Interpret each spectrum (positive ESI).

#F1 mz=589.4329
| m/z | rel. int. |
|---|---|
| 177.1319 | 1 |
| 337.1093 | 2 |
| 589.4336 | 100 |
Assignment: Ion formula C30H62NaO9+; adduct and structure open. This ion alone may not settle the call. Elutes at 7.8 min.

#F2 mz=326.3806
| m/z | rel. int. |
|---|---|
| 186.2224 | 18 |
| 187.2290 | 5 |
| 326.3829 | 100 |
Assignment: [M]+ of C22H48N; a weak lead is Didecyl-dimethylammonium, CCCCCCCCCC[N+](C)(C)CCCCCCCCCC or something close to it. Likely class: Organonitrogen compounds. This scan alone may not settle the call. Elutes at 7.9 min.
Possible structures for C22H48N [M]+ (probability): Didecyl-dimethylammonium, CCCCCCCCCC[N+](C)(C)CCCCCCCCCC, p=62% | dimethyl-bis(8-methylnonyl)azanium, CC(C)CCCCCCC[N+](C)(C)CCCCCCCC(C)C, p=3% | not listed, p=35%
Assigned peaks: 186.2224 C12H28N+ | 326.3829 precursor

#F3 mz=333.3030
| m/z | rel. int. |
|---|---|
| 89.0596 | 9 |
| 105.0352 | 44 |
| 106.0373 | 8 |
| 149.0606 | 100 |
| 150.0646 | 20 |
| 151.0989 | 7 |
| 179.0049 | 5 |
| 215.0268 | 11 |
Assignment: Best ion formula, uncertain: C19H41O4+. This scan alone may not settle the call. Elutes at 7.5 min.

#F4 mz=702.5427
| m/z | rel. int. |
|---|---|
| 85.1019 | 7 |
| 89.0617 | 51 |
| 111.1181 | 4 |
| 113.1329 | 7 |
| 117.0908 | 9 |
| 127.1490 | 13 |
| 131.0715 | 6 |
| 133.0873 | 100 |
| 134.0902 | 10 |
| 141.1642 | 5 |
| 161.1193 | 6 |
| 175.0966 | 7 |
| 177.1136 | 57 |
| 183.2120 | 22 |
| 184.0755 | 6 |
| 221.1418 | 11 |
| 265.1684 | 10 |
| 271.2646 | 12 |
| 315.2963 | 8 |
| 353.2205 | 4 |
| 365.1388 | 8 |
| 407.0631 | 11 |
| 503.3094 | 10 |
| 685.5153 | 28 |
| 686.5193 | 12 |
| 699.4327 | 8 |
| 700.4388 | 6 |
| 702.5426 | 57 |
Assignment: [M+NH4]+ of C35H72O12; a weak lead is CCCCCCCCCCCCCOCCOCCOCCOCCOCCOCCOCCOCCOCCOCCOCCO or something close to it. Likely class: Organooxygen compounds. Elutes at 7.4 min.
Possible structures for C35H72O12 [M+NH4]+ (probability): CCCCCCCCCCCCCOCCOCCOCCOCCOCCOCCOCCOCCOCCOCCOCCO, p=41% | CC(C)CCCCCCCCCCOCCOCCOCCOCCOCCOCCOCCOCCOCCOCCOCCO, p=7% | not listed, p=52%
Assigned peaks: 85.1019 C6H13+ | 89.0617 C4H9O2+ | 111.1181 C8H15+ | 113.1329 C8H17+ | 117.0908 C6H13O2+ | 127.1490 C9H19+ | 131.0715 C6H11O3+ | 133.0873 C6H13O3+ | 141.1642 C10H21+ | 161.1193 C8H17O3+ | 175.0966 C8H15O4+ | 177.1136 C8H17O4+ | 183.2120 C13H27+ | 184.0755 C12H10NO+ | 271.2646 C17H35O2+ | 353.2205 C16H33O8+ | 503.3094 C22H47O12+ | 685.5153 C35H73O12+ (NH3 lost) | 702.5426 precursor

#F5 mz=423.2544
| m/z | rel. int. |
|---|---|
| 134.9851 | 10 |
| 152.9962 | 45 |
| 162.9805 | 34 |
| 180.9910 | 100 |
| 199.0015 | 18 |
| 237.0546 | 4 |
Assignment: [M+H]+ of C20H39O7P; best candidate, uncertain: dibutyl 2-dibutoxyphosphorylbutanedioate, CCCCOC(=O)CC(C(=O)OCCCC)P(=O)(OCCCC)OCCCC. This scan alone may not settle the call. Elutes at 7.5 min.
Possible structures for C20H39O7P [M+H]+ (probability): dibutyl 2-dibutoxyphosphorylbutanedioate, CCCCOC(=O)CC(C(=O)OCCCC)P(=O)(OCCCC)OCCCC, p=56% | not listed, p=44%
Assigned peaks: 134.9851 C3H4O4P+ | 152.9962 C3H6O5P+ | 162.9805 C4H4O5P+ | 180.9910 C4H6O6P+ | 237.0546 C8H14O6P+

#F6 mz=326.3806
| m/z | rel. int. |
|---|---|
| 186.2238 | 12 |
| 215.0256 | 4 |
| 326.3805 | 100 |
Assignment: [M]+ of C22H48N; a weak lead is Didecyl-dimethylammonium, CCCCCCCCCC[N+](C)(C)CCCCCCCCCC or something close to it. This scan alone may not settle the call. Elutes at 7.9 min.
Possible structures for C22H48N [M]+ (probability): Didecyl-dimethylammonium, CCCCCCCCCC[N+](C)(C)CCCCCCCCCC, p=67% | not listed, p=33%
Assigned peaks: 186.2238 C12H28N+ | 326.3805 precursor

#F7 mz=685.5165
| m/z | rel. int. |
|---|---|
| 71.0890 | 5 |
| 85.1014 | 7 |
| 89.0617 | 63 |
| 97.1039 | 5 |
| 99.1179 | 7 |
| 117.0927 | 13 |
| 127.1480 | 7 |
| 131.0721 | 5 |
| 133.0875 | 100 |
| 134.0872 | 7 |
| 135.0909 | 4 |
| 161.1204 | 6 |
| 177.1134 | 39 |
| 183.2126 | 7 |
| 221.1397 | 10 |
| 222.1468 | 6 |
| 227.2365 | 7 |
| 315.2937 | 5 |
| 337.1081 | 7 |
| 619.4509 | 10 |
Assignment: Likely formula C35H72O12 ([M+H]+, ion C35H73O12+). Likely class: Organooxygen compounds. Elutes at 7.4 min.
Possible structures for C35H72O12 [M+H]+ (probability): CCCCCCCCCCCCCOCCOCCOCCOCCOCCOCCOCCOCCOCCOCCOCCO, p=42% | CC(C)CCCCCCCCCCOCCOCCOCCOCCOCCOCCOCCOCCOCCOCCOCCO, p=5% | not listed, p=53%
Assigned peaks: 85.1014 C6H13+ | 89.0617 C4H9O2+ | 99.1179 C7H15+ | 117.0927 C6H13O2+ | 127.1480 C9H19+ | 131.0721 C6H11O3+ | 133.0875 C6H13O3+ | 177.1134 C8H17O4+ | 183.2126 C13H27+ | 221.1397 C10H21O5+ | 227.2365 C15H31O+ | 315.2937 C19H39O3+ | 619.4509 C33H63O10+ (C2H10O2 lost)

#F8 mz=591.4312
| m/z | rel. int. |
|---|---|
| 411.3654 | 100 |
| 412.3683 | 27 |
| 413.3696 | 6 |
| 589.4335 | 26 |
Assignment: Best ion formula, uncertain: C35H59O7+. This scan alone may not settle the call. Elutes at 8.0 min.
Possible structures for C35H58O7 [M+H]+ (probability): CCC(CCC(C)C1CCC2C3C(=O)C=C4CC(OC5OC(CO)C(O)C(O)C5O)CCC4(C)C3CCC12C)C(C)C, p=18% | not listed, p=82%
Assigned peaks: 411.3654 C29H47O+

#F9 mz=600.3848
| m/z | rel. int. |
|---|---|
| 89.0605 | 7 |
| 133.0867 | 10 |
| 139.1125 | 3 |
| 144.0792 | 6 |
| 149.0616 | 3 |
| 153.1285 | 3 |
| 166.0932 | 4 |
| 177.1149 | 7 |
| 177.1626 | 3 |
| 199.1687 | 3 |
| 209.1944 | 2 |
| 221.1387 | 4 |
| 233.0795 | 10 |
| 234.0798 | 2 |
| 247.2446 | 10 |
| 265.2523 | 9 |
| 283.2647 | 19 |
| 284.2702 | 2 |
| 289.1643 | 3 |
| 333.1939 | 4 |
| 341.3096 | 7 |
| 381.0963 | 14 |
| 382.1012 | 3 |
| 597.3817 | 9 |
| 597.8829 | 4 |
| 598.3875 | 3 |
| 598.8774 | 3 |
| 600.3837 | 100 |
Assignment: Small ions: 89.0605 C4H9O2+. Possible markers: 89.0605 (polyethylene glycol unit). No confident formula. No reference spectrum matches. Elutes at 7.2 min.

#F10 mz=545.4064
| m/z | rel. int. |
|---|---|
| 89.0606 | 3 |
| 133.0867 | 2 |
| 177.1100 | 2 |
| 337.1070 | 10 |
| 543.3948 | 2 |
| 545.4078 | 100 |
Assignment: Best ion formula, uncertain: C28H58NaO8+. This ion alone may not settle the call. Elutes at 7.8 min.

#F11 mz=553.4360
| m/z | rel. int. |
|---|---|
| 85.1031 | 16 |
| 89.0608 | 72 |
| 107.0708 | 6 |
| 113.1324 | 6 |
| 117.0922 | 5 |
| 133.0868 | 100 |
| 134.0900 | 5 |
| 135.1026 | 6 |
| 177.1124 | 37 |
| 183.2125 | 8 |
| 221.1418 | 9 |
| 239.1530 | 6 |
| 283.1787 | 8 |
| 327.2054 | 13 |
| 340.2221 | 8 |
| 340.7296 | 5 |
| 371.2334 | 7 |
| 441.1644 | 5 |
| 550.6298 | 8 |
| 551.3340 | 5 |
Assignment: Likely formula C29H60O9 ([M+H]+, ion C29H61O9+). Likely class: Organooxygen compounds. This scan alone may not settle the call. Elutes at 7.5 min.
Possible structures for C29H60O9 [M+H]+ (probability): CCCCCCCCCCCCCOCCOCCOCCOCCOCCOCCOCCOCCO, p=19% | not listed, p=81%
Assigned peaks: 85.1031 C6H13+ | 89.0608 C4H9O2+ | 107.0708 C4H11O3+ | 113.1324 C8H17+ | 117.0922 C6H13O2+ | 133.0868 C6H13O3+ | 135.1026 C6H15O3+ | 177.1124 C8H17O4+ | 183.2125 C13H27+ | 221.1418 C10H21O5+ | 283.1787 C12H27O7+ | 327.2054 C14H31O8+ | 371.2334 C16H35O9+

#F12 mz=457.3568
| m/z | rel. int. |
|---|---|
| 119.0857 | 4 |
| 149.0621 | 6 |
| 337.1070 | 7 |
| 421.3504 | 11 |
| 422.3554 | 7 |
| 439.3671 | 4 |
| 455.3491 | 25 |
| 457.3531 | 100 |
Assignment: Best ion formula, uncertain: C30H47O3+. What was isolated is the M+2 isotope of that ion. Elutes at 8.1 min.

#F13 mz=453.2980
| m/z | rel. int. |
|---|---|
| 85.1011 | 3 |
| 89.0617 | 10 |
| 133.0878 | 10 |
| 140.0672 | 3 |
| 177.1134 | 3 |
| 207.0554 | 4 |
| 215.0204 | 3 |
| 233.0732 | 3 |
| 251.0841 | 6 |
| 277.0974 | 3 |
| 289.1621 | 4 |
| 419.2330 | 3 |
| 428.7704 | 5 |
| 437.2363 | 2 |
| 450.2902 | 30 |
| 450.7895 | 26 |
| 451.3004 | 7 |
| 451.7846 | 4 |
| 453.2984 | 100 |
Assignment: Best ion formula, uncertain: C27H42NaO4+. This ion alone may not settle the call. Elutes at 7.4 min.

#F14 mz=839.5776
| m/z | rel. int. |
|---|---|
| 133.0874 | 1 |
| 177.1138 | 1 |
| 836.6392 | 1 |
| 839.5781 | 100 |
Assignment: Best ion formula, uncertain: C41H84NaO15+. This scan alone may not settle the call. Elutes at 7.4 min.
Possible structures for C41H84O15 [M+Na]+ (probability): CCCCCCCCCCCCCOCCOCCOCCOCCOCCOCCOCCOCCOCCOCCOCCOCCOCCOCCO, p=29% | CC(C)CCCCCCCCCCOCCOCCOCCOCCOCCOCCOCCOCCOCCOCCOCCOCCOCCOCCO, p=3% | not listed, p=68%
Assigned peaks: 133.0874 C6H13O3+ | 177.1138 C8H17O4+ | 839.5781 precursor

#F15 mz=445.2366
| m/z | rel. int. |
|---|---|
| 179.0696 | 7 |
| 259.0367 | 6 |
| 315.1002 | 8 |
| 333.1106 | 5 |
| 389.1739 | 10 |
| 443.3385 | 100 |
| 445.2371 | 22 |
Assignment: Best ion formula, uncertain: C20H39NaO7P+. This scan alone may not settle the call. Much of the strong signal is not assigned to this ion. Elutes at 7.5 min.

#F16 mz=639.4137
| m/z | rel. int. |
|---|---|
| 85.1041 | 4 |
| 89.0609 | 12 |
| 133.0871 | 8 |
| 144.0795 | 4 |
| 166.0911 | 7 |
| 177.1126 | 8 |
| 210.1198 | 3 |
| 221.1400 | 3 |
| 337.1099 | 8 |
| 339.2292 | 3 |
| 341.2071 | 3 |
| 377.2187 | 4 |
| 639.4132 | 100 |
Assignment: [M+Na]+ of C33H60O10; best candidate, uncertain: Nonoxynol-9, CCCCCCCCCc1ccc(OCCOCCOCCOCCOCCOCCOCCOCCOCCO)cc1. This scan alone may not settle the call. Elutes at 7.2 min.
Possible structures for C33H60O10 [M+Na]+ (probability): Nonoxynol-9, CCCCCCCCCc1ccc(OCCOCCOCCOCCOCCOCCOCCOCCOCCO)cc1, p=57% | CCC(C)CC(C)(CC)c1ccc(OCCOCCOCCOCCOCCOCCOCCOCCOCCO)cc1, p=4% | not listed, p=39%
Assigned peaks: 89.0609 C4H9O2+ | 133.0871 C6H13O3+ | 177.1126 C8H17O4+ | 221.1400 C10H21O5+ | 639.4132 precursor

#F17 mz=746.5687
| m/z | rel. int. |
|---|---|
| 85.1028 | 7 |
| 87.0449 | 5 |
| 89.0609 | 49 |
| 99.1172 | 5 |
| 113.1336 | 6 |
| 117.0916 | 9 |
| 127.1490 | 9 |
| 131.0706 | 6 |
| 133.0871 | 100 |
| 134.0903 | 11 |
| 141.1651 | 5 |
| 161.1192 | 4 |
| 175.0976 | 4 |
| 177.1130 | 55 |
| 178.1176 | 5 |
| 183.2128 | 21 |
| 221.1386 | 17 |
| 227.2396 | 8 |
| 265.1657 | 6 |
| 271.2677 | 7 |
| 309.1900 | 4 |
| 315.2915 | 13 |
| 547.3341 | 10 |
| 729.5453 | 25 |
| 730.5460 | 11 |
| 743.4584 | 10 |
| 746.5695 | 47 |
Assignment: Likely formula C37H76O13 ([M+NH4]+, ion C37H80NO13+). This scan alone may not settle the call. Elutes at 7.4 min.
Possible structures for C37H76O13 [M+NH4]+ (probability): CCCCCCCCCCCCCOCCOCCOCCOCCOCCOCCOCCOCCOCCOCCOCCOCCO, p=32% | not listed, p=68%
Assigned peaks: 85.1028 C6H13+ | 87.0449 C4H7O2+ | 89.0609 C4H9O2+ | 99.1172 C7H15+ | 113.1336 C8H17+ | 117.0916 C6H13O2+ | 127.1490 C9H19+ | 131.0706 C6H11O3+ | 133.0871 C6H13O3+ | 141.1651 C10H21+ | 161.1192 C8H17O3+ | 175.0976 C8H15O4+ | 177.1130 C8H17O4+ | 183.2128 C13H27+ | 221.1386 C10H21O5+ | 227.2396 C15H31O+ | 265.1657 C12H25O6+ | 309.1900 C14H29O7+ | 315.2915 C19H39O3+ | 547.3341 C24H51O13+ | 729.5453 C37H77O13+ (NH3 lost) | 746.5695 precursor

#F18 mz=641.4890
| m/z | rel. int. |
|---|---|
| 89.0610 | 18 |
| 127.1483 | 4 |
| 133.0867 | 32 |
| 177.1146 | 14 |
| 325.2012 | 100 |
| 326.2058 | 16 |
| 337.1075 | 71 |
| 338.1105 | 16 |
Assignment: Ion formula C33H69O11+; adduct and structure open. Likely class: Organooxygen compounds. This scan alone may not settle the call. Elutes at 7.4 min.
Assigned peaks: 89.0610 C4H9O2+ | 127.1483 C9H19+ | 133.0867 C6H13O3+ | 177.1146 C8H17O4+ | 325.2012 C18H29O5+

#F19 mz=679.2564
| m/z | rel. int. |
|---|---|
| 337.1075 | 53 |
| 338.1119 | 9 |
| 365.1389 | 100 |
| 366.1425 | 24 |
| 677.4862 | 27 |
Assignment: Candidate ion formulas, none certain: C33H43O15+ 0.25; C40H39O10+ 0.08. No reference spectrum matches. Elutes at 7.7 min.

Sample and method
Organism or sample type: Homo sapiens
Acquired on: maXis
Preparation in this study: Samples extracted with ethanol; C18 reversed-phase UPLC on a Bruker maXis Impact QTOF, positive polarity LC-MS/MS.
Material: feces
Clinical group: healthy late preterm infant
Method: C18 RP-UPLC maXis Impact positive mode
